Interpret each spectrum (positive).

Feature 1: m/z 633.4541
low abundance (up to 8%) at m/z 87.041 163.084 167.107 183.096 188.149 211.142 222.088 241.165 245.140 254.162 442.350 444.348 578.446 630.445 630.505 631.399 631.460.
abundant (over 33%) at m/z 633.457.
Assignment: Best ion formula, uncertain: C32H66NaO10+. This ion alone may not settle the call. Elutes at 432 s.

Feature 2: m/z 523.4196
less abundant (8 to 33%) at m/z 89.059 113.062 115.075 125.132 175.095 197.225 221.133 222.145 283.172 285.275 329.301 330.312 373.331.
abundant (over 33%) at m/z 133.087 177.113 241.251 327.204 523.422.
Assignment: Likely formula C28H58O8 ([M+H]+, ion C28H59O8+). Estimated probability 0.82. Elutes at 433 s.
Chance of each structure for C28H58O8 [M+H]+: CCCCCCCCCCCCCCOCCOCCOCCOCCOCCOCCOCCO, p=0.38; CC(C)(C)OCCCCCCCCCCCCOCCOCCOCCOCCOCCOCCO, p=0.07; not listed, p=0.55
Peak formulas, by exact mass: m/z 115.075 C6H11O2+; m/z 125.132 C9H17+; m/z 197.225 C14H29+; m/z 241.251 C16H33O+; m/z 373.331 C22H45O4+; m/z 523.422 C28H59O8+ (precursor)

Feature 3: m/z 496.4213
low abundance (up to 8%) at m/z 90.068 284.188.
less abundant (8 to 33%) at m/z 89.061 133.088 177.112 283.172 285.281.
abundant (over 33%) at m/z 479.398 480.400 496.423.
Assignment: Best ion formula, uncertain: C26H58NO7+. This ion alone may not settle the call. Elutes at 435 s.

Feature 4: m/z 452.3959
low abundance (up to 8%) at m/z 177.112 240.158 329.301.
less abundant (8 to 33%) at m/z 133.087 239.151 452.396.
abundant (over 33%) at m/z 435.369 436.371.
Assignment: [M+NH4]+ of C24H50O6; a weak lead is CCCCCCCCCCCCCCOCCOCCOCCOCCOCCO or something close to it. Estimated probability 0.64. Elutes at 436 s.
Chance of each structure for C24H50O6 [M+NH4]+: CCCCCCCCCCCCCCOCCOCCOCCOCCOCCO, p=0.64; not listed, p=0.36
Peak formulas, by exact mass: m/z 435.369 C24H51O6+ loss of NH3; m/z 452.396 C24H54NO6+ (precursor)

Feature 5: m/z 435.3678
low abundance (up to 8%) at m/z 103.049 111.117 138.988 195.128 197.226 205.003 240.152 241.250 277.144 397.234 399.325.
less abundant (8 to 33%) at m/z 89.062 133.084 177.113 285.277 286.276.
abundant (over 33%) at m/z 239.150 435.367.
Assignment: Likely formula C24H50O6 ([M+H]+, ion C24H51O6+). Elutes at 436 s.

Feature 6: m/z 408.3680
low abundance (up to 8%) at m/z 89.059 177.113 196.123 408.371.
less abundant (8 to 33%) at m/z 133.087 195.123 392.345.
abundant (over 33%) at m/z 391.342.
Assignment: [M+NH4]+ of C22H46O5; a weak lead is 2-[2-[2-(2-tetradecoxyethoxy)ethoxy]ethoxy]ethanol, CCCCCCCCCCCCCCOCCOCCOCCOCCO or something close to it. Estimated probability 0.61. Elutes at 437 s.
Chance of each structure for C22H46O5 [M+NH4]+: 2-[2-[2-(2-tetradecoxyethoxy)ethoxy]ethoxy]ethanol, CCCCCCCCCCCCCCOCCOCCOCCOCCO, p=0.61; not listed, p=0.39
Peak formulas, by exact mass: m/z 195.123 C8H19O5+; m/z 391.342 C22H47O5+ loss of NH3; m/z 408.371 C22H50NO5+ (precursor)

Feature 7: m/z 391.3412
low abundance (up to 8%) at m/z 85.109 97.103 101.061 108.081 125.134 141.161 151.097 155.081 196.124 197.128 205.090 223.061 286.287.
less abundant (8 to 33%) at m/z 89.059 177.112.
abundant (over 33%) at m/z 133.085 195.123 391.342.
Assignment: [M+H]+ of C22H46O5; a weak lead is 2-[2-[2-(2-tetradecoxyethoxy)ethoxy]ethoxy]ethanol, CCCCCCCCCCCCCCOCCOCCOCCOCCO or something close to it. Estimated probability 0.55. Elutes at 437 s.
Chance of each structure for C22H46O5 [M+H]+: 2-[2-[2-(2-tetradecoxyethoxy)ethoxy]ethoxy]ethanol, CCCCCCCCCCCCCCOCCOCCOCCOCCO, p=0.55; not listed, p=0.45
Peak formulas, by exact mass: m/z 151.097 C6H15O4+; m/z 195.123 C8H19O5+; m/z 391.342 C22H47O5+ (precursor)

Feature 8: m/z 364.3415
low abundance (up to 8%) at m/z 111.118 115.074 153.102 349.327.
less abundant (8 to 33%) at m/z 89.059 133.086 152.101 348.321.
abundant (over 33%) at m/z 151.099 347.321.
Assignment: Composition C20H46NO4+; not identified further. This ion alone may not settle the call. Much of the strong signal is not assigned to this ion. Elutes at 438 s.

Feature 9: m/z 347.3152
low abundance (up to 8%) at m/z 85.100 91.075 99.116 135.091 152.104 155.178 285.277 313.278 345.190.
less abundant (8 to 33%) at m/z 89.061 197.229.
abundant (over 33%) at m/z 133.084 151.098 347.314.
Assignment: [M+H]+ of C20H42O4; a weak lead is 2-[2-(2-tetradecoxyethoxy)ethoxy]ethanol, CCCCCCCCCCCCCCOCCOCCOCCO or something close to it. This scan alone may not settle the call. Estimated probability 0.65. Elutes at 438 s.
Chance of each structure for C20H42O4 [M+H]+: 2-[2-(2-tetradecoxyethoxy)ethoxy]ethanol, CCCCCCCCCCCCCCOCCOCCOCCO, p=0.65; not listed, p=0.35
Peak formulas, by exact mass: m/z 85.100 C6H13+; m/z 91.075 C4H11O2+; m/z 99.116 C7H15+; m/z 151.098 C6H15O4+; m/z 285.277 C18H37O2+ loss of C2H6O2; m/z 347.314 C20H43O4+ (precursor)

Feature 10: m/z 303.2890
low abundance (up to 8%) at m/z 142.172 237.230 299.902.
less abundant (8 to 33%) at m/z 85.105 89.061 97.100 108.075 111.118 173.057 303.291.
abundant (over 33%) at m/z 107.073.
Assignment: Composition C18H39O3+; not identified further. This scan alone may not settle the call. Much of the strong signal is not assigned to this ion. Elutes at 439 s.

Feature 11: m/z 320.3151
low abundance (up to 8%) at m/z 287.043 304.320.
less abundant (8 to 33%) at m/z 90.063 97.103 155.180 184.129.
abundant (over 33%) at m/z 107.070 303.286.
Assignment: Composition C18H42NO3+; not identified further. This scan alone may not settle the call. Elutes at 440 s.

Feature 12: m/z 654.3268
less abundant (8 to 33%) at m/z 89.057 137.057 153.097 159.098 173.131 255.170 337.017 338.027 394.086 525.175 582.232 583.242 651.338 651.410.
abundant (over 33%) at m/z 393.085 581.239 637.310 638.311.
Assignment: Best ion formula, uncertain: C23H49N7NaO13+. This ion alone may not settle the call. Estimated probability 0.64. Elutes at 443 s.
Peak formulas, by exact mass: m/z 525.175 C15H30N6NaO13+; m/z 581.239 C19H38N6NaO13+ loss of C4H11N; m/z 582.232 C18H37N7NaO13+ loss of C5H12

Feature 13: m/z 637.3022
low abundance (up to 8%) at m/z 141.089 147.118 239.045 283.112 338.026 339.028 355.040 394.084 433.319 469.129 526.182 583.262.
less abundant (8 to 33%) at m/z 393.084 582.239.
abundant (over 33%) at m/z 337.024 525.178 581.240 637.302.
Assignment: Best ion formula, uncertain: C33H51O8P2+. Estimated probability 0.58. Elutes at 444 s.
Chance of each structure for C33H50O8P2 [M+H]+: CC(C)(C)c1ccc(OP2(=O)OCC3(CO2)COP(=O)(Oc2ccc(C(C)(C)C)cc2C(C)(C)C)OC3)c(C(C)(C)C)c1, p=0.47; not listed, p=0.53
Peak formulas, by exact mass: m/z 147.118 C11H15+; m/z 283.112 C21H15O+; m/z 393.084 C15H23O8P2+; m/z 525.178 C25H35O8P2+; m/z 581.240 C29H43O8P2+ loss of C4H8; m/z 583.262 C29H45O8P2+ loss of C4H6; m/z 637.302 C33H51O8P2+ (precursor)

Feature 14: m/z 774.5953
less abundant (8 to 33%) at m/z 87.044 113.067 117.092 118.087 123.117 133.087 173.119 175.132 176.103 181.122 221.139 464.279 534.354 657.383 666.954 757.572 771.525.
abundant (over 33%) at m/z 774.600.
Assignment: Best ion formula, uncertain: C39H84NO13+. Estimated probability 0.58. Elutes at 445 s.
Peak formulas, by exact mass: m/z 87.044 C4H7O2+; m/z 117.092 C6H13O2+; m/z 123.117 C9H15+; m/z 133.087 C6H13O3+; m/z 173.119 C12H15N+•; m/z 175.132 C9H19O3+; m/z 181.122 C11H17O2+; m/z 221.139 C10H21O5+; m/z 757.572 C39H81O13+ loss of NH3; m/z 774.600 C39H84NO13+ (precursor)

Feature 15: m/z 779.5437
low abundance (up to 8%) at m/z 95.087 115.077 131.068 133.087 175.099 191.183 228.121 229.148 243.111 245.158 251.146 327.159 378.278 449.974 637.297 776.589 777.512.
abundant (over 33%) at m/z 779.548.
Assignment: Best ion formula, uncertain: C39H80NaO13+. This ion alone may not settle the call. Elutes at 445 s.

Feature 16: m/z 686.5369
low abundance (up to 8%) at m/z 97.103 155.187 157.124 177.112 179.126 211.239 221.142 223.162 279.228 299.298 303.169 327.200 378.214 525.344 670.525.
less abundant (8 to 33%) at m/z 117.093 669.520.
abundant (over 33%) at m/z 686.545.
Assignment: Best ion formula, uncertain: C35H76NO11+. This scan alone may not settle the call. Elutes at 446 s.

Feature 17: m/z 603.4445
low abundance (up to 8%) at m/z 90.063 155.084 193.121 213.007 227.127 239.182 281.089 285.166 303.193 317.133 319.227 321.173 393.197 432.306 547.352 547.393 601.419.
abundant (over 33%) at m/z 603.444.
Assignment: Best ion formula, uncertain: C31H64NaO9+. This ion alone may not settle the call. Elutes at 449 s.

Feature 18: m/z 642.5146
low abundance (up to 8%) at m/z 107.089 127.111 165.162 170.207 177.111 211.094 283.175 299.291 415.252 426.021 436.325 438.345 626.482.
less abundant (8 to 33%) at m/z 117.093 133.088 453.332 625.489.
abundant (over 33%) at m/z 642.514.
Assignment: Best ion formula, uncertain: C33H72NO10+. Estimated probability 0.60. Elutes at 449 s.
Peak formulas, by exact mass: m/z 127.111 C8H15O+; m/z 177.111 C8H17O4+; m/z 283.175 C12H27O7+; m/z 415.252 C18H39O10+; m/z 438.345 C22H48NO7+; m/z 625.489 C33H69O10+ loss of NH3; m/z 626.482 C32H68NO10+ loss of CH4; m/z 642.514 C33H72NO10+ (precursor)

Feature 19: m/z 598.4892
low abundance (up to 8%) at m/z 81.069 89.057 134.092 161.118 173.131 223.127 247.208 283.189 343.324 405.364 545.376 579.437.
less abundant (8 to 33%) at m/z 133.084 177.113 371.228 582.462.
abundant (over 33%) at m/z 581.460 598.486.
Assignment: Best ion formula, uncertain: C31H68NO9+. This scan alone may not settle the call. Estimated probability 0.70. Elutes at 449 s.
Chance of each structure for C31H64O9 [M+NH4]+: CCCCCCCCCCCCCCCOCCOCCOCCOCCOCCOCCOCCOCCO, p=0.19; not listed, p=0.81
Peak formulas, by exact mass: m/z 81.069 C6H9+; m/z 161.118 C8H17O3+; m/z 173.131 C13H17+; m/z 283.189 C16H27O4+; m/z 371.228 C16H35O9+; m/z 581.460 C31H65O9+ loss of NH3; m/z 598.486 C31H68NO9+ (precursor)

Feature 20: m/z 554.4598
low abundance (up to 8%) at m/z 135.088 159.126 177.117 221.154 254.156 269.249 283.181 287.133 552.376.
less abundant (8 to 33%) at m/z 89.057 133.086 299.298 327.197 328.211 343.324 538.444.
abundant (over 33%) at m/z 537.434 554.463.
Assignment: Best ion formula, uncertain: C29H64NO8+. This ion alone may not settle the call. Estimated probability 0.72. Elutes at 450 s.
Peak formulas, by exact mass: m/z 221.154 C14H21O2+; m/z 269.249 C17H33O2+; m/z 537.434 C29H61O8+ loss of NH3; m/z 554.463 C29H64NO8+ (precursor)

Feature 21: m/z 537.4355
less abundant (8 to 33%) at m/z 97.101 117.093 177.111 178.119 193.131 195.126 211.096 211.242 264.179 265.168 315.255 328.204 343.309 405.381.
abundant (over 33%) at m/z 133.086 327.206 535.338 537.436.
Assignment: Best ion formula, uncertain: C29H61O8+. Much of the strong signal is not assigned to this ion. Elutes at 451 s.

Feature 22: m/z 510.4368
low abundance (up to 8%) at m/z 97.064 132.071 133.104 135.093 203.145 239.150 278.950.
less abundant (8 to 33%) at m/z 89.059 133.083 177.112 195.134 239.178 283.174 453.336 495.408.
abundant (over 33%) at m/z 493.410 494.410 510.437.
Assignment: Best ion formula, uncertain: C27H60NO7+. This ion alone may not settle the call. Estimated probability 0.50. Elutes at 451 s.
Peak formulas, by exact mass: m/z 97.064 C6H9O+; m/z 239.150 C10H23O6+; m/z 239.178 C18H23+; m/z 283.174 C12H27O7+; m/z 493.410 C27H57O7+ loss of NH3; m/z 510.437 C27H60NO7+ (precursor)

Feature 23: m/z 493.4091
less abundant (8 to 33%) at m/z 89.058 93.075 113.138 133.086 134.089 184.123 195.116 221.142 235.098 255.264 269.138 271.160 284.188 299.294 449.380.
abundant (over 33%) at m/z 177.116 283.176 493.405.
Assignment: Best ion formula, uncertain: C27H57O7+. Elutes at 453 s.

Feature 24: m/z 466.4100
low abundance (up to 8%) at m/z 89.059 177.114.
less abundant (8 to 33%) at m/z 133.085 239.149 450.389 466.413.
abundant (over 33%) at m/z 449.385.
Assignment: [M+NH4]+ of C25H52O6; a weak lead is CCCCCCCCCCCCCCCOCCOCCOCCOCCOCCO or something close to it. Class: Organooxygen compounds. Estimated probability 0.57. Elutes at 454 s.
Chance of each structure for C25H52O6 [M+NH4]+: CCCCCCCCCCCCCCCOCCOCCOCCOCCOCCO, p=0.57; not listed, p=0.43
Peak formulas, by exact mass: m/z 239.149 C10H23O6+; m/z 449.385 C25H53O6+ loss of NH3; m/z 466.413 C25H56NO6+ (precursor)

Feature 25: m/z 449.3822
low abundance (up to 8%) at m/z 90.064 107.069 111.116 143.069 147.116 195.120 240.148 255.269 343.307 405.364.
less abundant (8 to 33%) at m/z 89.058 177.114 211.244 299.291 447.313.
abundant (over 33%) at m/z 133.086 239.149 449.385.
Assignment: Likely formula C25H52O6 ([M+H]+, ion C25H53O6+). This scan alone may not settle the call. Estimated probability 0.90. Elutes at 454 s.
Chance of each structure for C25H52O6 [M+H]+: CCCCCCCCCCCCCCCOCCOCCOCCOCCOCCO, p=0.31; CCCCCCCCCCOCCOCCOCCOCCOCCOCCCCC, p=0.05; CCCCCCCCOCCOCCOCCOCCOCCOCCCCCCC, p=0.04; not listed, p=0.60
Peak formulas, by exact mass: m/z 107.069 C4H11O3+; m/z 111.116 C8H15+; m/z 147.116 C11H15+; m/z 239.149 C10H23O6+; m/z 255.269 C17H35O+; m/z 449.385 C25H53O6+ (precursor)

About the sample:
Source: Homo sapiens
Mass spectrometer: maXis
Preparation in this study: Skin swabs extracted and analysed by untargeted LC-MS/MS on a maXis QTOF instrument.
Material: skin swab
Clinical group: healthy
Study: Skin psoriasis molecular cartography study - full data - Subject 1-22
